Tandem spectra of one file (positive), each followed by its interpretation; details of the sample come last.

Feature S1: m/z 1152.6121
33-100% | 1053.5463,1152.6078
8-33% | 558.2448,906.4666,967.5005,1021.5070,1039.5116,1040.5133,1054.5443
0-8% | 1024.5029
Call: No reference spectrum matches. No confident formula. Retention 148 s.

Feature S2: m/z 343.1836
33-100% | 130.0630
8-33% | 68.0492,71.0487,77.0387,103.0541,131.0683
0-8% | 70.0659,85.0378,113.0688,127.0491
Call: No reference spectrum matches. Candidate ion formulas, none certain: C16H27N2O6+ (82% of fragment height). Low-mass fragments fit 103.0541 C8H7+, 85.0378 C3H5N2O+, 77.0387 C6H5+, 70.0659 C4H8N+. Retention 50 s.

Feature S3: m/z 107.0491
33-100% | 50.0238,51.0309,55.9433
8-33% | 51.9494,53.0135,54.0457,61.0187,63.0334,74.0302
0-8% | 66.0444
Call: Tentative composition C7H7O+. Some main peaks are unassigned, so the spectrum may be mixed. Retention 112 s.

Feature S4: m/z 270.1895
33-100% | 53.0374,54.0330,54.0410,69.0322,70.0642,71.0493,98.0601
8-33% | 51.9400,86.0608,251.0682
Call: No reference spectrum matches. No confident formula. Low-mass fragments fit 86.0608 C4H8NO+, 70.0642 C4H8N+, 54.0330 C3H4N+. Retention 43 s.

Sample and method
Source: Antarctic bacteria
MS platform: Agilent QTOF
Medium: M2
Study: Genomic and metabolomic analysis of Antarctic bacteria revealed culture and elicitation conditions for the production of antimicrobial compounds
Keywords: Metabolome, Antarctic, Bacteria
